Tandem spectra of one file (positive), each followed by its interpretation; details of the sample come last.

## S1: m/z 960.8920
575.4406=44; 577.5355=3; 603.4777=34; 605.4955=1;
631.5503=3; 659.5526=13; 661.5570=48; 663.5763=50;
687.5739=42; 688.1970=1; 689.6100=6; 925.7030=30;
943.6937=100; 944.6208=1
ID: The ion is C61H118NO6+. This scan alone may not settle the call. Much of the strong signal is not assigned to this ion. Elutes at 30.1 min.

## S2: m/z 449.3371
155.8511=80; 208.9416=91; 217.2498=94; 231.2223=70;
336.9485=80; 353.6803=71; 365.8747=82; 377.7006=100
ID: Ion formula probably C26H45N2O4+. This scan alone may not settle the call. Elutes at 30.1 min.

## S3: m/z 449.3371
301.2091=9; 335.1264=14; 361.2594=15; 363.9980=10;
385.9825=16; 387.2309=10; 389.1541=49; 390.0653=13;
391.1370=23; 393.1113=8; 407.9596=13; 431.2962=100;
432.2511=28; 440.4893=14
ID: Ion formula probably C26H45N2O4+. This scan alone may not settle the call. Much of the strong signal is not assigned to this ion. Elutes at 30.1 min.

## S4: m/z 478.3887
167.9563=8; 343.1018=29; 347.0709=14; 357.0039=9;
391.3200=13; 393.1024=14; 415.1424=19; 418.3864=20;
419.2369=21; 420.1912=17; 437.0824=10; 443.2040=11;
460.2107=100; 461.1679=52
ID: Ion formula probably C29H52NO4+. Much of the strong signal is not assigned to this ion. Elutes at 30.1 min.

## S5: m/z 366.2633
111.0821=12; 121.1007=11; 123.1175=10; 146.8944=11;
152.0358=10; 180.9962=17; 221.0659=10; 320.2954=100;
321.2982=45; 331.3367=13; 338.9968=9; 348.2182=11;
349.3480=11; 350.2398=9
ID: Ion formula probably C21H36NO4+. This scan alone may not settle the call. Elutes at 30.1 min.

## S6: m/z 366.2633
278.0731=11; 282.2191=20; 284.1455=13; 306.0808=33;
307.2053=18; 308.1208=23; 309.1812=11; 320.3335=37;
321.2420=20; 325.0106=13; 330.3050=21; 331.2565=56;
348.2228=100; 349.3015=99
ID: Ion formula probably C21H36NO4+. Much of the strong signal is not assigned to this ion. Elutes at 30.2 min.

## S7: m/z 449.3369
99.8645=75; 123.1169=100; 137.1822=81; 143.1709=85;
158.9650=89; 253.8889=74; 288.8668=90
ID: Ion formula probably C26H45N2O4+. This scan alone may not settle the call. Elutes at 30.3 min.

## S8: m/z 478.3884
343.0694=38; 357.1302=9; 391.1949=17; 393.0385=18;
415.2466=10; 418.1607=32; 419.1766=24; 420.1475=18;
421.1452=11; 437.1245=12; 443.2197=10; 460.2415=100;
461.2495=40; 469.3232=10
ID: Ion formula probably C29H52NO4+. Much of the strong signal is not assigned to this ion. Elutes at 30.3 min.

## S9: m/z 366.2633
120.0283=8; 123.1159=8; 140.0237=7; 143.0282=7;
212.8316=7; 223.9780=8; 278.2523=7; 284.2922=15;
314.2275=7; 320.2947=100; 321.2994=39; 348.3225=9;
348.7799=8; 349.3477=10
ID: Ion formula probably C21H36NO4+. This scan alone may not settle the call. Elutes at 30.3 min.

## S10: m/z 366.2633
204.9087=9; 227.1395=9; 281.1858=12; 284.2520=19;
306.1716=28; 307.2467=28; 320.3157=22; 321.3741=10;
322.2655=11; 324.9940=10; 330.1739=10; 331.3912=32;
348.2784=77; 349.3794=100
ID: Ion formula probably C21H36NO4+. Much of the strong signal is not assigned to this ion. Elutes at 30.3 min.

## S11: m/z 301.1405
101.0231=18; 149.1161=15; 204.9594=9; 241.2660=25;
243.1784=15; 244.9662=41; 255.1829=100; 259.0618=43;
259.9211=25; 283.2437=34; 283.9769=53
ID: Ion formula probably C16H22NaO4+. Much of the strong signal is not assigned to this ion. Elutes at 30.4 min.

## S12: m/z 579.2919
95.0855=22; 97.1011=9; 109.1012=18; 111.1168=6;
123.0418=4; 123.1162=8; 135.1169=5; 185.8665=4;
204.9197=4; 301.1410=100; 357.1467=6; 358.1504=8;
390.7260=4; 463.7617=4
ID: Ion formula probably C32H44NaO8+. Elutes at 30.4 min.
Peak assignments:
  357.1467 = C22H22NaO3+
  301.1410 = C16H22NaO4+
  135.1169 = C10H15+
  123.1162 = C9H15+
  123.0418 = C5H8NaO2+
  111.1168 = C8H15+
  109.1012 = C8H13+
  97.1011 = C7H13+
  95.0855 = C7H11+

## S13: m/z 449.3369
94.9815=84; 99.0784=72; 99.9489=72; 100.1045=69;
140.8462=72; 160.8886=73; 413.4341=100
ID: Ion formula probably C26H45N2O4+. This scan alone may not settle the call. Elutes at 30.5 min.

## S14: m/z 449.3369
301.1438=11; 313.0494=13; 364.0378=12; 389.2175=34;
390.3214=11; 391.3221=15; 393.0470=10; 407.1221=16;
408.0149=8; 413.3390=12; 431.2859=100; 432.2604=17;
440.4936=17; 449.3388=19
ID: Ion formula probably C26H45N2O4+. This scan alone may not settle the call. Much of the strong signal is not assigned to this ion. Elutes at 30.5 min.

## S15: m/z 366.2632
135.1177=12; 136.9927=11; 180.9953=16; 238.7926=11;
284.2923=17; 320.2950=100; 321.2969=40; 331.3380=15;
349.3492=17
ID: Ion formula probably C21H36NO4+. This scan alone may not settle the call. Elutes at 30.5 min.

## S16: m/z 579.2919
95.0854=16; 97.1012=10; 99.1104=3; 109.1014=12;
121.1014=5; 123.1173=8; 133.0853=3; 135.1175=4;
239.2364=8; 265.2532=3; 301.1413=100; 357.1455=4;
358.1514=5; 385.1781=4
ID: Ion formula probably C32H44NaO8+. Elutes at 30.5 min.
Peak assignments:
  357.1455 = C22H22NaO3+
  301.1413 = C16H22NaO4+
  239.2364 = C16H31O+
  123.1173 = C9H15+
  121.1014 = C9H13+
  109.1014 = C8H13+
  97.1012 = C7H13+
  95.0854 = C7H11+

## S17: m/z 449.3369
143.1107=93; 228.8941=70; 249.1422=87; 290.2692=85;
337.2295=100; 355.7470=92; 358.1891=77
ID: Ion formula probably C26H45N2O4+. This scan alone may not settle the call. Elutes at 30.6 min.

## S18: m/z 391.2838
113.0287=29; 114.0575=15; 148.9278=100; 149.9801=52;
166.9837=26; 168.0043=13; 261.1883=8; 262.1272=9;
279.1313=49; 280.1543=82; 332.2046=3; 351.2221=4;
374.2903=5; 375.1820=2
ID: Ion formula probably C24H39O4+. This scan alone may not settle the call. Much of the strong signal is not assigned to this ion. Elutes at 30.7 min.

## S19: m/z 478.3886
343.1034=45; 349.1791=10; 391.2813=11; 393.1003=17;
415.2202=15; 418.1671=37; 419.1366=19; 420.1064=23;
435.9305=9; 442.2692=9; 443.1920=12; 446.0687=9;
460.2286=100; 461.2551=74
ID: Ion formula probably C29H52NO4+. Much of the strong signal is not assigned to this ion. Elutes at 30.7 min.

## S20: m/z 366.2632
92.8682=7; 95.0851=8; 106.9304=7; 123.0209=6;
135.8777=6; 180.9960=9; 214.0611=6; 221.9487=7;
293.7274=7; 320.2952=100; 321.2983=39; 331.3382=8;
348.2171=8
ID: Ion formula probably C21H36NO4+. This scan alone may not settle the call. Elutes at 30.7 min.

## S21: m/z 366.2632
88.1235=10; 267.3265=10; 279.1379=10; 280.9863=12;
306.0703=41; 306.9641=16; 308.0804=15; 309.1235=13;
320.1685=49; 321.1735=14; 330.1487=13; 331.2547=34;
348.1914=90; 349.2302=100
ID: Ion formula probably C21H36NO4+. Much of the strong signal is not assigned to this ion. Elutes at 30.7 min.

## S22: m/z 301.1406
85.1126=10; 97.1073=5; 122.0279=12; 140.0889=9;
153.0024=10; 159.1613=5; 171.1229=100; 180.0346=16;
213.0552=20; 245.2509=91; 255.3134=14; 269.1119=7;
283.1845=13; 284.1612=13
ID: Ion formula probably C16H22NaO4+. This scan alone may not settle the call. Much of the strong signal is not assigned to this ion. Elutes at 30.7 min.

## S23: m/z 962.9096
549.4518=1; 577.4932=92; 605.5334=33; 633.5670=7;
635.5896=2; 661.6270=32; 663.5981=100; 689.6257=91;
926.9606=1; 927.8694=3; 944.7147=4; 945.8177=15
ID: Ion formula probably C61H120NO6+. This scan alone may not settle the call. Elutes at 30.8 min.

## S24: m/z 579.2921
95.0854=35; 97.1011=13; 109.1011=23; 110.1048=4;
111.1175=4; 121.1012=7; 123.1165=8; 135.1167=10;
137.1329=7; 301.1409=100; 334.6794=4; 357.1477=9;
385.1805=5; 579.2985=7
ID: Ion formula probably C32H44NaO8+. Elutes at 30.8 min.
Peak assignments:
  579.2985 = C32H44NaO8+ (precursor)
  357.1477 = C22H22NaO3+
  301.1409 = C16H22NaO4+
  137.1329 = C10H17+
  135.1167 = C10H15+
  123.1165 = C9H15+
  121.1012 = C9H13+
  111.1175 = C8H15+
  109.1011 = C8H13+
  97.1011 = C7H13+
  95.0854 = C7H11+

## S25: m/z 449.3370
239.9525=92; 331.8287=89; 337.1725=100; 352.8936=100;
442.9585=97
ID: Ion formula probably C26H45N2O4+. This scan alone may not settle the call. Elutes at 30.8 min.

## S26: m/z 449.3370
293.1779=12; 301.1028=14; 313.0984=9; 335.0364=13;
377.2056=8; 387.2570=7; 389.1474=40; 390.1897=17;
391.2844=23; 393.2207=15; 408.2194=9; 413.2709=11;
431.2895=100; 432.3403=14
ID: Ion formula probably C26H45N2O4+. This scan alone may not settle the call. Much of the strong signal is not assigned to this ion. Elutes at 30.8 min.

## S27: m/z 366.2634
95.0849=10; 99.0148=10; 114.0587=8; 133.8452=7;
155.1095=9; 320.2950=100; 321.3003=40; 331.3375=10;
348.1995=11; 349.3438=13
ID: The ion is C21H36NO4+. This scan alone may not settle the call. Elutes at 30.9 min.

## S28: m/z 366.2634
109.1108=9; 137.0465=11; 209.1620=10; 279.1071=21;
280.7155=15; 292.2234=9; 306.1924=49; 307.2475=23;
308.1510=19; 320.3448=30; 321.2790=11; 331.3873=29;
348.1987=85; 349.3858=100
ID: Ion formula probably C21H36NO4+. This scan alone may not settle the call. Much of the strong signal is not assigned to this ion. Elutes at 30.9 min.

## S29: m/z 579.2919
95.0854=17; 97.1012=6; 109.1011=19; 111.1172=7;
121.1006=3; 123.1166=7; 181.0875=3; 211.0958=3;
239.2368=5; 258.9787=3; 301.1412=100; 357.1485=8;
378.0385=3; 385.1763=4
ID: Ion formula probably C32H44NaO8+. Elutes at 30.9 min.
Peak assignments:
  301.1412 = C16H22NaO4+
  239.2368 = C16H31O+
  123.1166 = C9H15+
  111.1172 = C8H15+
  109.1011 = C8H13+
  97.1012 = C7H13+
  95.0854 = C7H11+

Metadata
Sample origin: Homo sapiens
MS platform: LTQ Velos ETD
Study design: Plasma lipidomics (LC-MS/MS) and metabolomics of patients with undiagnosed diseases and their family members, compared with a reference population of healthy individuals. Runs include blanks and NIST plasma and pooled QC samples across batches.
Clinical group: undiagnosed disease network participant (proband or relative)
Material: blood plasma
Method: LC-MS/MS lipidomics, positive mode
Project: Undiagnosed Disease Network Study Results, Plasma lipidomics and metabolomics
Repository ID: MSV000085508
